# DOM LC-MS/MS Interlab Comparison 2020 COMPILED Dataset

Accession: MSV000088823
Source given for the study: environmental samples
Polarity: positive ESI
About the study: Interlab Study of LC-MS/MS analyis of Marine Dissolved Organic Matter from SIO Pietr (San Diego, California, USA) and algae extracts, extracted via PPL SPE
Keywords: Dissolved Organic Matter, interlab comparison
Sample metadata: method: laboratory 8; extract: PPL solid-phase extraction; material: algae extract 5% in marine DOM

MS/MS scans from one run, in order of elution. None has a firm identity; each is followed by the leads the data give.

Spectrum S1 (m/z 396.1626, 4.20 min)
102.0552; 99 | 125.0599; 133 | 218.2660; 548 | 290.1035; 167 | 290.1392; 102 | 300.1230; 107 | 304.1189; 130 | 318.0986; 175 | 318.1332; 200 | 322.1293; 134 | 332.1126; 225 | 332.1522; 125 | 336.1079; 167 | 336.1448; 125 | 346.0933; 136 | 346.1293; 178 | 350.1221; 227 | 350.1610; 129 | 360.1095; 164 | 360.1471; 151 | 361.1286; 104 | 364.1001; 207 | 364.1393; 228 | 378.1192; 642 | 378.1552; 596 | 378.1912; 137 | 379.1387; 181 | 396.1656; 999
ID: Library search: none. No confident formula. Neutral losses: C2H6O to 350.1221. Small ions: 125.0599 C7H9O2+, 102.0552 C4H8NO2+.

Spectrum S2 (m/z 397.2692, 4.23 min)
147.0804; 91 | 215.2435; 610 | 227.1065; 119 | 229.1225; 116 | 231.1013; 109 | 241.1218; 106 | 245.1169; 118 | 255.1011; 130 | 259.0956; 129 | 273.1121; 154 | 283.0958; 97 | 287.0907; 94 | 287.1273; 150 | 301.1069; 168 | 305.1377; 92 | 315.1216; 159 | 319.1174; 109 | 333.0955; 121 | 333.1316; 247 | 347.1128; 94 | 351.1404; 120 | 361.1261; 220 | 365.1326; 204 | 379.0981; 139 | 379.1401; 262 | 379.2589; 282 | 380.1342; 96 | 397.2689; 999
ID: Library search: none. No confident formula. Neutral losses: H2O to 379.2589. Small ions: 147.0804 C10H11O+.

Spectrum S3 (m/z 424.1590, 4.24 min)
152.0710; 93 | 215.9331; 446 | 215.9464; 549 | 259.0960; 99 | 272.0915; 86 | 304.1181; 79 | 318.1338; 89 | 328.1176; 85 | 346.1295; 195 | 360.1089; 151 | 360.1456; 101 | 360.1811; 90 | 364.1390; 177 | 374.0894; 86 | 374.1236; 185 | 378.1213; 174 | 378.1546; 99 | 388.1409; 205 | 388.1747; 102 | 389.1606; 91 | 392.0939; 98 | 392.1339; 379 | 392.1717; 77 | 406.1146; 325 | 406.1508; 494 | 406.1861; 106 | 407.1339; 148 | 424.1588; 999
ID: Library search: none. No confident formula. Neutral losses: NH3 to 407.1339, CH4O to 392.1339, CH2O2 to 378.1546, C2H4O2 to 364.1390. Small ions: 152.0710 C8H10NO2+.

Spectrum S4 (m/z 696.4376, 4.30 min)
56.9479; 91 | 60.9494; 99 | 87.0445; 185 [C4H7O2+] | 89.0602; 999 [C4H9O2+ from *CCOCCO] | 95.0054; 93 | 133.0860; 668 [C6H13O3+ from *CCOCCOCCO] | 173.0981; 106 | 177.1120; 363 [C8H17O4+ from *CCOCCOCCOCCO] | 192.8610; 99 | 195.9093; 98 | 232.0270; 104 | 265.0250; 125 | 306.7597; 99 | 397.8918; 105
ID: [M+NH4]+ of C30H62O16, probably HO-PEG15-OH, OCCOCCOCCOCCOCCOCCOCCOCCOCCOCCOCCOCCOCCOCCOCCO. A better scan would help confirm this. Confidence 0.79.
Ranked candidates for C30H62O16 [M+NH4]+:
HO-PEG15-OH, OCCOCCOCCOCCOCCOCCOCCOCCOCCOCCOCCOCCOCCOCCOCCO: 0.79
none of these: 0.21

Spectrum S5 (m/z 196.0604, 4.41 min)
72.9378; 41 | 85.0290; 16 | 90.9482; 25 | 108.0893; 17 | 113.9639; 383 | 122.0601; 17 | 131.9743; 251 | 136.0394; 22 | 136.0756; 128 | 136.0837; 35 | 140.0342; 999 [C6H6NO3+ (C3H4O lost)] | 149.9615; 16 | 150.0913; 32 | 150.0995; 59 | 151.0755; 17 | 152.1072; 16 | 154.0862; 24 | 154.9902; 99 | 164.0341; 27 | 164.0706; 84 | 168.1020; 28 | 172.9773; 23 | 178.0497; 23 | 178.0861; 45 | 178.0944; 69 | 178.1226; 67 | 182.0448; 985 [C8H8NO4+ (CH2 lost)] | 196.0603; 916 [C9H10NO4+ (precursor)]
ID: Likely formula C9H9NO4 ([M+H]+, ion C9H10NO4+). Likely class: Pyridines and derivatives. A better scan would help confirm this. Confidence 0.91.
Ranked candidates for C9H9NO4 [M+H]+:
COC(=O)c1cccc(C(=O)OC)n1: 0.18
none of these: 0.82

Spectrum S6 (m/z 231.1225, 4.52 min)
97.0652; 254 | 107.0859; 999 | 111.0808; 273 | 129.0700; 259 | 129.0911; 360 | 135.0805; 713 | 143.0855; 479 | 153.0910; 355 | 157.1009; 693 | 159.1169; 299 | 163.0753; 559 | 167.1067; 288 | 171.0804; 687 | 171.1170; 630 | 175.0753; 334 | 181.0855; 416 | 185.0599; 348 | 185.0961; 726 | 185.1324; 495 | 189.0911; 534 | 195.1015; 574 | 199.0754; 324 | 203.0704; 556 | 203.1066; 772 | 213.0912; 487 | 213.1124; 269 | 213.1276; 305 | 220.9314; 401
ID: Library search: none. No confident formula. Neutral losses: H2O to 213.1124, 2 H2O to 195.1015, CH2O2 + H2O to 167.1067. Small ions: 129.0911 C7H13O2+, 111.0808 C7H11O+, 107.0859 C8H11+, 97.0652 C6H9O+.

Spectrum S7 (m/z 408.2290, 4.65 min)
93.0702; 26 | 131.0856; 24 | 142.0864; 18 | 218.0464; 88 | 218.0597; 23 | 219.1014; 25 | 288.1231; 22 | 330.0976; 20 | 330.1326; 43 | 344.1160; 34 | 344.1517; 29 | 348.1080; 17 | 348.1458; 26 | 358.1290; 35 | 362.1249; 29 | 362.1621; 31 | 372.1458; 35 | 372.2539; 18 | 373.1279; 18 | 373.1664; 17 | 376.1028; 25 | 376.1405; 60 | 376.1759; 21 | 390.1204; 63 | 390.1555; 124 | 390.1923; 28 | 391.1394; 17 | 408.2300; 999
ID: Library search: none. No confident formula. Neutral losses: HCl to 372.2539. Small ions: 142.0864 C7H12NO2+, 131.0856 C10H11+, 93.0702 C7H9+.

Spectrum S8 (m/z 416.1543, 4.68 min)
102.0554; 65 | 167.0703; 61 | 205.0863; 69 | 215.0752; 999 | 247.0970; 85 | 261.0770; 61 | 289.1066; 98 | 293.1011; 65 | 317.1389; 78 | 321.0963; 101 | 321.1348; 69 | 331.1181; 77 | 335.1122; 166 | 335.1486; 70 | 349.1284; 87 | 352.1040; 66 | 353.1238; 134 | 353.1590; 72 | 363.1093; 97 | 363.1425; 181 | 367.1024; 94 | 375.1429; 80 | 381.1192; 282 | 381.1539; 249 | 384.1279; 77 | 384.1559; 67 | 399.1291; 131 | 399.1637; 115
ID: Tentative composition C18H26NO10+. A better scan would help confirm this.

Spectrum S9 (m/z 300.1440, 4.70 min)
99.0444; 95 [C5H7O2+] | 106.0653; 43 [C7H8N+] | 119.0857; 29 [C9H11+] | 124.0758; 28 [C7H10NO+] | 166.0861; 51 [C9H12NO2+] | 180.1018; 61 [C10H14NO2+] | 205.0855; 27 [C12H13O3+ (C2H9NO3 lost)] | 208.0966; 130 [C11H14NO3+ (C3H8O3 lost)] | 220.9364; 75 | 220.9615; 25 | 222.1119; 59 [C12H16NO3+ (C2H6O3 lost)] | 223.0602; 38 [C11H11O5+ (C3H11NO lost)] | 223.0963; 47 [C12H15O4+ (C2H7NO2 lost)] | 226.1067; 67 | 237.1120; 40 [C13H17O4+ (CH5NO2 lost)] | 240.0861; 27 [C11H14NO5+ (C3H8O lost)] | 240.1229; 195 [C12H18NO4+ (C2H4O2 lost)] | 241.0703; 27 [C11H13O6+ (C3H9N lost)] | 251.0917; 27 [C13H15O5+ (CH7NO lost)] | 254.1017; 52 | 254.1383; 26 [C13H20NO4+ (CH2O2 lost)] | 255.0860; 29 [C12H15O6+ (C2H7N lost)] | 265.1075; 56 [C14H17O5+ (H2O + NH3 lost)] | 268.0818; 36 | 268.1176; 147 [C13H18NO5+ (CH4O lost)] | 282.1331; 138 | 283.1180; 92 [C14H19O6+ (NH3 lost)] | 300.1440; 999 [C14H22NO6+ (precursor)]
ID: Likely formula C14H21NO6 ([M+H]+, ion C14H22NO6+). Confidence 0.76.

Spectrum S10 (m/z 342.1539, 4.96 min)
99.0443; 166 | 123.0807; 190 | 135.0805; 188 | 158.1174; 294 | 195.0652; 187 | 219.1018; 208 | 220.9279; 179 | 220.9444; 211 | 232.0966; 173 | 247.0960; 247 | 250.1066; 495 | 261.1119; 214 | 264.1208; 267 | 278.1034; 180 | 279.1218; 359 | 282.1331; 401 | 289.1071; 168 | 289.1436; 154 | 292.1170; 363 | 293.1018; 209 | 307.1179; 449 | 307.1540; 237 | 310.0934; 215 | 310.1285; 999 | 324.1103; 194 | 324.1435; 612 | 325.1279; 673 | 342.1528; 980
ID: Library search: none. No confident formula. Neutral losses: NH3 to 325.1279, H2O to 324.1435, CH4O to 310.1285, H2O + NH3 to 307.1179. Small ions: 158.1174 C8H16NO2+, 135.0805 C9H11O+, 123.0807 C8H11O+, 99.0443 C5H7O2+.

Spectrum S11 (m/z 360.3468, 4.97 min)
69.0705; 96 [C5H9+] | 81.0703; 151 [C6H9+] | 95.0859; 147 [C7H11+] | 102.0552; 139 [C4H8NO2+] | 109.1014; 76 [C8H13+] | 123.0804; 82 [C8H11O+] | 140.1068; 173 [C8H14NO+] | 144.0654; 110 | 158.1172; 81 [C8H16NO2+] | 172.1331; 277 [C9H18NO2+] | 190.1435; 131 [C9H20NO3+] | 233.0807; 89 | 247.0958; 106 | 251.0915; 88 | 265.1065; 121 | 283.1174; 96 | 293.1019; 108 | 294.3141; 71 | 297.1325; 155 | 306.3154; 78 [C21H40N+ (3 H2O lost)] | 307.1176; 80 | 311.1124; 137 | 324.3258; 747 [C21H42NO+ (2 H2O lost)] | 325.1278; 197 | 342.2637; 94 | 342.3368; 561 [C21H44NO2+ (H2O lost)] | 343.1374; 129 | 360.3464; 999 [C21H46NO3+ (precursor)]
ID: Tentative composition C21H46NO3+. Confidence 0.88.

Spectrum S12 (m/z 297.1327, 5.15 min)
119.0857; 193 [C9H11+] | 135.0804; 206 [C9H11O+] | 149.0598; 186 [C9H9O2+] | 149.0961; 170 [C10H13O+] | 159.0805; 194 [C11H11O+] | 163.0753; 243 [C10H11O2+] | 173.0958; 234 [C12H13O+] | 177.0545; 241 [C10H9O3+] | 177.0908; 330 [C11H13O2+] | 191.0705; 280 [C11H11O3+] | 191.1066; 423 [C12H15O2+] | 201.0909; 224 [C13H13O2+ (C2H8O4 lost)] | 205.0861; 285 [C12H13O3+ (C3H8O3 lost)] | 205.1221; 232 [C13H17O2+ (C2H4O4 lost)] | 214.8433; 861 | 219.0649; 232 [C12H11O4+ (C3H10O2 lost)] | 219.1014; 564 [C13H15O3+ (C2H6O3 lost)] | 233.1170; 466 [C14H17O3+ (CH2O2 + H2O lost)] | 237.0757; 310 [C12H13O5+ (C3H8O lost)] | 237.1122; 419 [C13H17O4+ (C2H4O2 lost)] | 247.0965; 202 [C14H15O4+ (CH6O2 lost)] | 251.0938; 178 | 251.1280; 373 [C14H19O4+ (CH2O2 lost)] | 261.1118; 331 [C15H17O4+ (2 H2O lost)] | 265.1040; 270 | 265.1198; 303 | 279.1228; 622 [C15H19O5+ (H2O lost)] | 297.1320; 999 [C15H21O6+ (precursor)]
ID: Tentative composition C15H21O6+. Confidence 0.57.

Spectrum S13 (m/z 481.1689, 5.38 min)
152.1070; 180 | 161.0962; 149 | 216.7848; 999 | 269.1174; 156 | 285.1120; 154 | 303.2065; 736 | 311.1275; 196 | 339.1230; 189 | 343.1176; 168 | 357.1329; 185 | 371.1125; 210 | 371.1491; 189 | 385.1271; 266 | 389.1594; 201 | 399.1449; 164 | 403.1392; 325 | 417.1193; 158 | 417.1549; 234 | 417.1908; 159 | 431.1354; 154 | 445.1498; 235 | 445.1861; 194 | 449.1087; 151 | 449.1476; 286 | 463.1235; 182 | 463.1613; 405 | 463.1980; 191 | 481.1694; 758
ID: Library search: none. No confident formula. Neutral losses: 2 H2O to 445.1498, CH2O2 + H2O to 417.1549. Small ions: 152.1070 C9H14NO+.

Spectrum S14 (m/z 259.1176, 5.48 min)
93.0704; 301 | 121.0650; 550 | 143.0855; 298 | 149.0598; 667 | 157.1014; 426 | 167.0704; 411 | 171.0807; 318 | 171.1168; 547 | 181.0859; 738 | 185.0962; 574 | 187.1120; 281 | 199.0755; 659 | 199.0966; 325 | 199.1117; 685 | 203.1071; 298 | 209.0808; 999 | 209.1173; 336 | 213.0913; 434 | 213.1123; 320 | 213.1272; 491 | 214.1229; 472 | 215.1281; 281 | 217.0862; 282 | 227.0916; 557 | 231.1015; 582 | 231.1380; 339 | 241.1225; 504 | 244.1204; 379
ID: Tentative composition C12H19O6+.

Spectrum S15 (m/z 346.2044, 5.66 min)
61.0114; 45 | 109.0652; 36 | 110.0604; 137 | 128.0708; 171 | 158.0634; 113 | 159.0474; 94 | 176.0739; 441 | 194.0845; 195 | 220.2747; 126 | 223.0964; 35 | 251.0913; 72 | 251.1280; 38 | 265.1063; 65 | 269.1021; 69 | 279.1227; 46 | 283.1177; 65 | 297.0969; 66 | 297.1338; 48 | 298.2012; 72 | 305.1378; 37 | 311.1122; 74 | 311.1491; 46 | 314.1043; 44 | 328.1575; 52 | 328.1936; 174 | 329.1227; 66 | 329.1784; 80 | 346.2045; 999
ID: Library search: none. No confident formula. Neutral losses: NH3 to 329.1784, H2O to 328.1936, CH4S to 298.2012. Small ions: 128.0708 C6H10NO2+, 110.0604 C6H8NO+, 109.0652 C7H9O+.
